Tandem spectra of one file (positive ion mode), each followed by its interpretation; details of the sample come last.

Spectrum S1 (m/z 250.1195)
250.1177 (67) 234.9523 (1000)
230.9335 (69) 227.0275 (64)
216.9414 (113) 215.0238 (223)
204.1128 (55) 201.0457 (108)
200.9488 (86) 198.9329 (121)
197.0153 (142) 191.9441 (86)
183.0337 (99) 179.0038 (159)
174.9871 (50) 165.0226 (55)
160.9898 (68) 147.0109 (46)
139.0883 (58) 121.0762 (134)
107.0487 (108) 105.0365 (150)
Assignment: Neutral losses: C5H7NO3 to 121.0762. By mass alone: 139.0883 C7H11N2O+, 121.0762 C7H9N2+. No confident formula. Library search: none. Eluted at 2.0 min.

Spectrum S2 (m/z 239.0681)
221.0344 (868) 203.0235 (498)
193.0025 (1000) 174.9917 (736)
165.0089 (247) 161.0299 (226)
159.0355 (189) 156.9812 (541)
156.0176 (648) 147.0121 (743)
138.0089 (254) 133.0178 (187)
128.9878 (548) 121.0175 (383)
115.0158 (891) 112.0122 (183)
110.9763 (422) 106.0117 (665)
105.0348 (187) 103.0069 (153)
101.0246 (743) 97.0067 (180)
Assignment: By mass alone: 101.0246 C4H5O3+. No confident formula. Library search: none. Eluted at 1.6 min.

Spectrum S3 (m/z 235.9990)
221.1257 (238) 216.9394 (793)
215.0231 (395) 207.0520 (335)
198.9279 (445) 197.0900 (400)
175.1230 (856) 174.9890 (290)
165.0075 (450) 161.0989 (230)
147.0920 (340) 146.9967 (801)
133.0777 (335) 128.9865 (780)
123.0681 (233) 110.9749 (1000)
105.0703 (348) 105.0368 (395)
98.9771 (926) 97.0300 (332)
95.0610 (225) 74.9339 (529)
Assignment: By mass alone: 97.0300 C5H5O2+. No confident formula. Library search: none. Eluted at 2.6 min.

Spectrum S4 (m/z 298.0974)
269.9233 (51) 266.9500 (125)
251.1411 (71) 248.9418 (174)
247.0895 (57) 230.9320 (85)
211.0327 (68) 204.9352 (49)
203.0572 (53)[C9H7N4O2+ loss of C2H9NOS] 197.0139 (91)[C6H5N4O2S+ loss of C5H11NO]
194.9074 (56) 183.1000 (107)[C8H13N3O2+•]
176.1099 (52) 174.9852 (57)
164.0959 (89) 158.9280 (80)
148.1122 (81) 137.0643 (176)
136.0627 (1000)[C5H6N5+ loss of C6H10O3S] 134.0619 (48)[C8H8NO+ loss of C3H8N4O2S]
105.0339 (49)[C7H5O+ loss of C4H11N5O2S] 84.0826 (74)
Assignment: Likely formula C11H15N5O3S ([M+H]+, ion C11H16N5O3S+). A better scan would help confirm this. (p = 0.89). Eluted at 1.0 min.
Candidates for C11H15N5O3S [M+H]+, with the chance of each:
5'-methylthioadenosine, CSCC1OC(n2cnc3c(N)ncnc32)C(O)C1O 0.21
other 0.79

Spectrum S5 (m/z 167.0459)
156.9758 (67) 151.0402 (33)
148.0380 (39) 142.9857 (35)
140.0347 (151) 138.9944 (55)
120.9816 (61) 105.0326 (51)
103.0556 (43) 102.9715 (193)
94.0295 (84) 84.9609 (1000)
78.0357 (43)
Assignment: Best ion formula, uncertain: C7H7N2O3+. This spectrum alone may not be enough to confirm it. Some main peaks are unassigned, so the spectrum may be mixed. Eluted at 0.7 min.

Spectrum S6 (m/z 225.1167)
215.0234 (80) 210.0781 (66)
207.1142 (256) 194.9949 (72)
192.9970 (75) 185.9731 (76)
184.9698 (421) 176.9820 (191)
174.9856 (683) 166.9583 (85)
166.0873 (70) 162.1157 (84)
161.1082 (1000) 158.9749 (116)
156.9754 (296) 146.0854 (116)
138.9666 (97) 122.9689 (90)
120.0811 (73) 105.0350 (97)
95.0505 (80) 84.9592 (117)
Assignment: By mass alone: 120.0811 C8H10N+. No confident formula. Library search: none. Eluted at 1.0 min.

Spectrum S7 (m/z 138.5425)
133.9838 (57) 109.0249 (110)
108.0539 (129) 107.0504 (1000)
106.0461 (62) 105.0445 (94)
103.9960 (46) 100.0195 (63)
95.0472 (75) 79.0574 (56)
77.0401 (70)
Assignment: No confident formula. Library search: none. Eluted at 2.0 min.

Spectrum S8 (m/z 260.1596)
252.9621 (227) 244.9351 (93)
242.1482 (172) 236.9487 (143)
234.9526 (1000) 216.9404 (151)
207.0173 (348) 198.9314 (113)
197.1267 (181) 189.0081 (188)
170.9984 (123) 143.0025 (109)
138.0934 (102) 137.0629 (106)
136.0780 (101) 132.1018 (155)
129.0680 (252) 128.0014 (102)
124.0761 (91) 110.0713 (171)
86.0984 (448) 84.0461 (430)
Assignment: Best ion formula, uncertain: C11H22N3O4+. A better scan would help confirm this. Some main peaks are unassigned, so the spectrum may be mixed. Eluted at 0.5 min.

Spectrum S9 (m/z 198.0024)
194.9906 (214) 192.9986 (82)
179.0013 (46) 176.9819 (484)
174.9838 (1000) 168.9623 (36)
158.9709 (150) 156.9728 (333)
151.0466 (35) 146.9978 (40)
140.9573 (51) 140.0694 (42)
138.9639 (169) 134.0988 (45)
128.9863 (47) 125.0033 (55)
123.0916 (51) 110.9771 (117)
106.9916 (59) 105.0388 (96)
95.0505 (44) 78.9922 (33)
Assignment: Reads as inorganic or metal-containing ion. (p = 0.80). Eluted at 1.4 min.

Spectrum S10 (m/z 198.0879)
198.0886 (120)[C8H12N3O3+ precursor] 193.0024 (206)
174.9908 (292) 165.0080 (166)
156.9816 (177) 156.0197 (54)
153.0849 (60) 152.0825 (1000)[C7H10N3O+ loss of CH2O2]
146.9968 (283) 139.0744 (334)[C6H9N3O+•]
138.0674 (352)[C6H8N3O+ loss of C2H4O2] 128.9865 (301)
128.0713 (64)[C6H10NO2+ loss of C2H2N2O] 126.0556 (55)
124.0512 (431)[C5H6N3O+ loss of C3H6O2] 115.0167 (137)
110.9762 (231) 110.0607 (206)[C6H8NO+ loss of C2H4N2O2]
106.0115 (110) 101.0243 (55)[C4H5O3+ loss of C4H7N3]
84.0821 (60)[C5H10N+ loss of C3H2N2O3] 82.0672 (314)
Assignment: Likely formula C8H11N3O3 ([M+H]+, ion C8H12N3O3+). (p = 0.87). Eluted at 0.4 min.
Candidates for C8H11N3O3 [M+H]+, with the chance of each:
3-(2-amino-4-methyl-6-oxo-1H-pyrimidin-5-yl)propanoic acid, Cc1nc(N)[nH]c(=O)c1CCC(=O)O 0.11
other 0.89

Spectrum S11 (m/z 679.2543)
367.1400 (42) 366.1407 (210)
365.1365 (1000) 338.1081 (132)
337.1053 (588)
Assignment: Formula candidates: C40H39O10+ (score 0.28, explains 95%). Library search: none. Eluted at 2.0 min.

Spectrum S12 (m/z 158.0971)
158.0972 (245)[C11H12N+ precursor] 156.0795 (77)
144.0757 (87) 143.0736 (1000)[C10H9N+•]
142.9866 (68) 142.0636 (150)
133.9805 (66) 130.0669 (76)[C9H8N+ loss of C2H4]
128.0511 (72)[C9H6N+ loss of C2H6] 125.0030 (123)
124.9743 (63) 117.0590 (81)
116.9780 (64) 116.0623 (88)
115.0571 (168) 106.9930 (86)
97.0092 (115) 91.0551 (42)[C7H7+ loss of C4H5N]
90.0480 (39) 78.9978 (111)
72.9890 (45) 60.9854 (36)
Assignment: Best ion formula, uncertain: C11H12N+. May be an in-source fragment. (p = 0.85). Eluted at 2.4 min.

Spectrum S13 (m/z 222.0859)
222.0881 (119)[C10H12N3O3+ precursor] 184.9723 (88)
179.0104 (103) 176.1096 (53)
174.9854 (149) 162.0573 (62)
160.1132 (133) 149.1125 (54)
143.0723 (52) 137.1091 (82)
135.0638 (71) 134.0613 (1000)[C8H8NO+ loss of C2H4N2O2]
134.0370 (64) 122.0980 (63)[C8H12N+ loss of C2N2O3]
120.0819 (95)[C8H10N+ loss of C2H2N2O3] 110.0697 (54)
106.0664 (116)[C7H8N+ loss of C3H4N2O3] 105.0710 (89)[C8H9+ loss of C2H3N3O3]
105.0366 (73) 103.0525 (52)
91.0555 (107)[C7H7+ loss of C3H5N3O3] 84.0818 (54)
Assignment: Best ion formula, uncertain: C10H12N3O3+. This spectrum alone may not be enough to confirm it. (p = 0.63). Eluted at 0.7 min.

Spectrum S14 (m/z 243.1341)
241.1171 (176) 223.1098 (130)
215.0256 (170) 214.1167 (147)
210.0879 (135) 205.0982 (624)
195.1153 (98)[C10H15N2O2+ loss of CH4O2] 178.0966 (139)
177.1017 (251)[C10H13N2O+ loss of CH6O3] 174.9877 (125)
164.0813 (240) 163.0873 (1000)[C9H11N2O+ loss of C2H8O3]
154.0855 (128) 150.0967 (118)
149.1089 (105)[C9H13N2+ loss of C2H6O4] 149.0129 (129)
135.0919 (387)[C8H11N2+ loss of C3H8O4] 130.0516 (135)[C5H8NO3+ loss of C6H11NO]
114.0660 (205) 110.0230 (137)[C5H4NO2+ loss of C6H15NO2]
95.0611 (138)[C5H7N2+ loss of C6H12O4] 83.0612 (117)[C4H7N2+ loss of C7H12O4]
Assignment: Best ion formula, uncertain: C11H19N2O4+. This spectrum alone may not be enough to confirm it. (p = 0.69). Eluted at 0.6 min.

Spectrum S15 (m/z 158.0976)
158.0983 (127)[C11H12N+ precursor] 156.0821 (38)
144.0765 (127) 143.0737 (1000)[C10H9N+•]
142.9866 (78) 142.0665 (101)[C10H8N+ loss of CH4]
133.9823 (76) 125.0019 (80)
124.9731 (33) 118.0651 (36)
117.0592 (75) 116.9787 (34)
116.0620 (41) 115.0555 (122)[C9H7+ loss of C2H5N]
109.0241 (41) 107.0504 (221)
106.9917 (66) 100.0188 (53)
97.0088 (103) 95.0496 (41)
91.0563 (40) 78.9969 (42)
Assignment: Best ion formula, uncertain: C11H12N+. A better scan would help confirm this. (p = 0.88). Eluted at 1.7 min.

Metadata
Species: Homo sapiens
Acquired on: impact
Study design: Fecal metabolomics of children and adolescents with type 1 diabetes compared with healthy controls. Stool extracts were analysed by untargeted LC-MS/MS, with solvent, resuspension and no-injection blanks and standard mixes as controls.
Clinical group: type 1 diabetes
Material: feces
Method: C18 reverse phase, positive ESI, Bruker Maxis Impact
Extract: methanol-water (1:1)
Title: SEED Grants - - Fecal
MassIVE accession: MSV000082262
